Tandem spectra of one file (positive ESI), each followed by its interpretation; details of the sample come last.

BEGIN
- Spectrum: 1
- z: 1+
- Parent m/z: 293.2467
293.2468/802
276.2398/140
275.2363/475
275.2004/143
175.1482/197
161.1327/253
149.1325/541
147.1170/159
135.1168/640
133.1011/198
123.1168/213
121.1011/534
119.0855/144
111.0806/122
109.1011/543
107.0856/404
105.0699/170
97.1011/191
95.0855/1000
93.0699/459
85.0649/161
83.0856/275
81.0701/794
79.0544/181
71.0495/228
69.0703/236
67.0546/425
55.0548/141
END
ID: Tentatively the lipid FA 18:3 methyl ester (C19H32O2, [M+H]+). Observed at 4.4 min.
Peak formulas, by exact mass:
  m/z 293.2468 C19H33O2+ precursor
  m/z 275.2363 C19H31O+ (loss of H2O)
  m/z 175.1482 C13H19+
  m/z 161.1327 C12H17+
  m/z 149.1325 C11H17+
  m/z 147.1170 C11H15+
  m/z 135.1168 C10H15+
  m/z 133.1011 C10H13+
  m/z 123.1168 C9H15+
  m/z 121.1011 C9H13+
  m/z 119.0855 C9H11+
  m/z 111.0806 C7H11O+
  m/z 109.1011 C8H13+
  m/z 107.0856 C8H11+
  m/z 105.0699 C8H9+
  m/z 97.1011 C7H13+
  m/z 95.0855 C7H11+
  m/z 93.0699 C7H9+
  m/z 85.0649 C5H9O+
  m/z 83.0856 C6H11+
  m/z 81.0701 C6H9+
  m/z 79.0544 C6H7+
  m/z 71.0495 C4H7O+
  m/z 69.0703 C5H9+
  m/z 67.0546 C5H7+
  m/z 55.0548 C4H7+

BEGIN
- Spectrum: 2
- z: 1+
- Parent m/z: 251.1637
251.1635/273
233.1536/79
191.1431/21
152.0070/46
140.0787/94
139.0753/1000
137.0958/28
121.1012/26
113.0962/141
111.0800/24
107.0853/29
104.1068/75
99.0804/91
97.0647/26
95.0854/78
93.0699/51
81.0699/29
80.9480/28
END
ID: Likely formula C15H22O3 ([M+H]+, ion C15H23O3+). Observed at 4.5 min.
Peak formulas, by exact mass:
  m/z 251.1635 C15H23O3+ precursor
  m/z 233.1536 C15H21O2+ (loss of H2O)
  m/z 139.0753 C8H11O2+
  m/z 113.0962 C7H13O+
  m/z 99.0804 C6H11O+
  m/z 95.0854 C7H11+
  m/z 93.0699 C7H9+

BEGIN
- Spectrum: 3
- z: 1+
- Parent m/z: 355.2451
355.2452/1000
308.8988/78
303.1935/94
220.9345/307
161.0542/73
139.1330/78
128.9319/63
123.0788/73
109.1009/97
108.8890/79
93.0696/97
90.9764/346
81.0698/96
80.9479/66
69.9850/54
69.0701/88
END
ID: Fragments with one fitting formula: 109.1009 C8H13+, 93.0696 C7H9+, 81.0698 C6H9+, 69.0701 C5H9+. Observed at 4.6 min.

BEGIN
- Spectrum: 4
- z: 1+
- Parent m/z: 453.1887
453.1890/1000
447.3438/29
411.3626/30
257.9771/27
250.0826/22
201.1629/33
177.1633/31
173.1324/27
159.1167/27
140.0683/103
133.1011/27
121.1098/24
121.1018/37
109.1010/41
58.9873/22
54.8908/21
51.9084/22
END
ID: Likely formula C24H30O7 ([M+Na]+, ion C24H30NaO7+). Another ion of the same compound would help confirm this. Observed at 4.6 min.
Peak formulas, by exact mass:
  m/z 453.1890 C24H30NaO7+ precursor
  m/z 201.1629 C15H21+
  m/z 177.1633 C13H21+
  m/z 173.1324 C13H17+
  m/z 159.1167 C12H15+
  m/z 133.1011 C10H13+
  m/z 121.1018 C9H13+
  m/z 109.1010 C8H13+

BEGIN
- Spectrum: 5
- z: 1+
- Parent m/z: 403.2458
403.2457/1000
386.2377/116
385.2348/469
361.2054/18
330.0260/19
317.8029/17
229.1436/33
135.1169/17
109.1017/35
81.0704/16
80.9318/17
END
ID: Likely formula C22H36O5 ([M+Na]+, ion C22H36NaO5+). Observed at 4.6 min.
Ranked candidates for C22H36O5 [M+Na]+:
  Limaprost, CCCCC(C)CC(O)C=CC1C(O)CC(=O)C1CCCCC=CC(=O)O (15%)
  16,16-dimethyl Prostaglandin E2, CCCCC(C)(C)C(O)C=CC1C(O)CC(=O)C1CC=CCCCC(=O)O (10%)
  none of these (75%)
Peak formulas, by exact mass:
  m/z 403.2457 C22H36NaO5+ precursor
  m/z 385.2348 C22H34NaO4+ (loss of H2O)
  m/z 229.1436 C12H21O4+
  m/z 109.1017 C8H13+

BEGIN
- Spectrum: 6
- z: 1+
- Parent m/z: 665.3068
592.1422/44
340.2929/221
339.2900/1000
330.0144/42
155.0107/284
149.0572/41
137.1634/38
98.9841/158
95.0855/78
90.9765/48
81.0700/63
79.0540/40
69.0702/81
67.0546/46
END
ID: Fragments with one fitting formula: 95.0855 C7H11+, 81.0700 C6H9+, 69.0702 C5H9+. Observed at 4.7 min.

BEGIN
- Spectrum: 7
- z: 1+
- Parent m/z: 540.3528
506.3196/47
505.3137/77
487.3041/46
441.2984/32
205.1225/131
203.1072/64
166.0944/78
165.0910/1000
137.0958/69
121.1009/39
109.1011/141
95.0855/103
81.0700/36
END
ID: Best ion formula, uncertain: C29H50NO8+. Observed at 4.7 min.
Peak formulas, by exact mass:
  m/z 505.3137 C29H45O7+ (loss of H2O + NH3)
  m/z 487.3041 C29H43O6+ (loss of 2 H2O + NH3)
  m/z 205.1225 C13H17O2+
  m/z 203.1072 C13H15O2+
  m/z 165.0910 C10H13O2+
  m/z 137.0958 C9H13O+
  m/z 109.1011 C8H13+
  m/z 95.0855 C7H11+

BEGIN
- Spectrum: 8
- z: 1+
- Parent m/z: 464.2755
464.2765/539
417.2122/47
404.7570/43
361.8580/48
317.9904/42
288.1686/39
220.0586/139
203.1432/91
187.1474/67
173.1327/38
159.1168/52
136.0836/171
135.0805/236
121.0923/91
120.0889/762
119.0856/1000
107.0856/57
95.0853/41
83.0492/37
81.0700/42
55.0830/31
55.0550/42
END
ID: Fragments with one fitting formula: 159.1168 C12H15+, 119.0856 C9H11+, 107.0856 C8H11+. Observed at 4.8 min.

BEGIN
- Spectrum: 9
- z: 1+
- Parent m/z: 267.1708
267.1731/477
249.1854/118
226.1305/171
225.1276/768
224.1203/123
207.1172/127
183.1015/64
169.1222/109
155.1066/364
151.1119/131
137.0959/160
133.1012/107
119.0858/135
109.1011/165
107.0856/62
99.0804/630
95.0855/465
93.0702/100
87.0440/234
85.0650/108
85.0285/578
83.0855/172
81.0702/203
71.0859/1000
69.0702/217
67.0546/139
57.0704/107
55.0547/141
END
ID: Fragments with one fitting formula: 133.1012 C10H13+, 119.0858 C9H11+, 109.1011 C8H13+, 107.0856 C8H11+, 95.0855 C7H11+, 93.0702 C7H9+, 87.0440 C4H7O2+, 85.0285 C4H5O2+, 83.0855 C6H11+, 81.0702 C6H9+, 71.0859 C5H11+, 69.0702 C5H9+, 67.0546 C5H7+, 57.0704 C4H9+, 55.0547 C4H7+. Observed at 5.0 min.

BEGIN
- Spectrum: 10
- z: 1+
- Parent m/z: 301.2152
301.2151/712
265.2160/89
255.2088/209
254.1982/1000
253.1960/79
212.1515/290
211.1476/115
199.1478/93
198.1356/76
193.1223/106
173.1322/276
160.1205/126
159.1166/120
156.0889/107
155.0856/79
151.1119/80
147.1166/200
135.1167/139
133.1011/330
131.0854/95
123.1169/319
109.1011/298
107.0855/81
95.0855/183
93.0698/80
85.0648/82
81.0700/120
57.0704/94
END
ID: Composition C20H29O2+; not identified further. Observed at 5.0 min.
Peak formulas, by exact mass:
  m/z 301.2151 C20H29O2+ precursor
  m/z 253.1960 C19H25+ (loss of CH4O2)
  m/z 211.1476 C16H19+ (loss of C4H10O2)
  m/z 199.1478 C15H19+
  m/z 193.1223 C12H17O2+
  m/z 173.1322 C13H17+
  m/z 159.1166 C12H15+
  m/z 155.0856 C12H11+
  m/z 151.1119 C10H15O+
  m/z 147.1166 C11H15+
  m/z 135.1167 C10H15+
  m/z 133.1011 C10H13+
  m/z 131.0854 C10H11+
  m/z 123.1169 C9H15+
  m/z 109.1011 C8H13+
  m/z 107.0855 C8H11+
  m/z 95.0855 C7H11+
  m/z 93.0698 C7H9+
  m/z 85.0648 C5H9O+
  m/z 81.0700 C6H9+
  m/z 57.0704 C4H9+

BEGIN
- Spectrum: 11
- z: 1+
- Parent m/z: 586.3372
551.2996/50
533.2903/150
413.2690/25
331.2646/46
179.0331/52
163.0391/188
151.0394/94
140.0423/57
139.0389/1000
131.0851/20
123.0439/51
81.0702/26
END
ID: Best ion formula, uncertain: C33H48NO8+. Another ion of the same compound would help confirm this. Observed at 5.1 min.
Peak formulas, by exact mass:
  m/z 551.2996 C33H43O7+ (loss of H2O + NH3)
  m/z 533.2903 C33H41O6+ (loss of 2 H2O + NH3)
  m/z 331.2646 C22H35O2+
  m/z 179.0331 C9H7O4+
  m/z 163.0391 C9H7O3+
  m/z 151.0394 C8H7O3+
  m/z 139.0389 C7H7O3+
  m/z 123.0439 C7H7O2+

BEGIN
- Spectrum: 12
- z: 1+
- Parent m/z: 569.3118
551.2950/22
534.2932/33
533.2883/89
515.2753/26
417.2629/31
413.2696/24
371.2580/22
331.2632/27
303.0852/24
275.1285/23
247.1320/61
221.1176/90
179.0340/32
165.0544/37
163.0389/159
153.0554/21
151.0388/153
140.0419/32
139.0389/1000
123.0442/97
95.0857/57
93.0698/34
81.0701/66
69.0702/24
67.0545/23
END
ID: Best ion formula, uncertain: C33H45O8+. Observed at 5.1 min.
Peak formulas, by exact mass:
  m/z 533.2883 C33H41O6+ (loss of 2 H2O)
  m/z 247.1320 C15H19O3+
  m/z 221.1176 C13H17O3+
  m/z 163.0389 C9H7O3+
  m/z 151.0388 C8H7O3+
  m/z 139.0389 C7H7O3+
  m/z 123.0442 C7H7O2+
  m/z 95.0857 C7H11+
  m/z 81.0701 C6H9+

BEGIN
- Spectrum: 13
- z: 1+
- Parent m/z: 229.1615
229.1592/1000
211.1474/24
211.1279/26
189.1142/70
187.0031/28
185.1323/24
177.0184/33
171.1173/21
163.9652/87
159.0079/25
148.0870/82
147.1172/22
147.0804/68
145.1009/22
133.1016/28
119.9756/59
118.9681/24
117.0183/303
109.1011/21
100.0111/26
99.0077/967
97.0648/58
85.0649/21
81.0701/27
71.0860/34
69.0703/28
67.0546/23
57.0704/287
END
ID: Fragments with one fitting formula: 57.0704 C4H9+. Observed at 5.1 min.

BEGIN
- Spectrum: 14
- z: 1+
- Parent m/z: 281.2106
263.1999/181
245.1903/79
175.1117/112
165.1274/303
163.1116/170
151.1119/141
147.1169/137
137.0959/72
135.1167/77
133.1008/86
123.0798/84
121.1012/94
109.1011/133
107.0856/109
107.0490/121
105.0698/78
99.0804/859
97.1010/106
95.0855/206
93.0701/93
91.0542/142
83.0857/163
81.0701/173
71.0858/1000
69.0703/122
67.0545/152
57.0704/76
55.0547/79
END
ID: Tentatively the lipid FA 17:3;O (C17H28O3, [M+H]+). Observed at 5.1 min.
Peak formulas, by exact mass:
  m/z 263.1999 C17H27O2+ (loss of H2O)
  m/z 245.1903 C17H25O+ (loss of 2 H2O)
  m/z 165.1274 C11H17O+
  m/z 163.1116 C11H15O+
  m/z 151.1119 C10H15O+
  m/z 147.1169 C11H15+
  m/z 137.0959 C9H13O+
  m/z 135.1167 C10H15+
  m/z 133.1008 C10H13+
  m/z 123.0798 C8H11O+
  m/z 121.1012 C9H13+
  m/z 109.1011 C8H13+
  m/z 107.0856 C8H11+
  m/z 107.0490 C7H7O+
  m/z 105.0698 C8H9+
  m/z 99.0804 C6H11O+
  m/z 97.1010 C7H13+
  m/z 95.0855 C7H11+
  m/z 93.0701 C7H9+
  m/z 91.0542 C7H7+
  m/z 83.0857 C6H11+
  m/z 81.0701 C6H9+
  m/z 71.0858 C5H11+
  m/z 69.0703 C5H9+
  m/z 67.0545 C5H7+
  m/z 57.0704 C4H9+
  m/z 55.0547 C4H7+

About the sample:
Species: Mus musculus
Acquired on: Q Exactive
Study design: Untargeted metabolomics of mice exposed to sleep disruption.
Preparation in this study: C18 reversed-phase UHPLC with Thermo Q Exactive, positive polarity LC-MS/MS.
Strain: C57BL/6N
Treatment: sleep disruption (group not specified)
Method: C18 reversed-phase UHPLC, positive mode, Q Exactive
Dataset: ONR MouseStudy
Tags: Sleep disruption
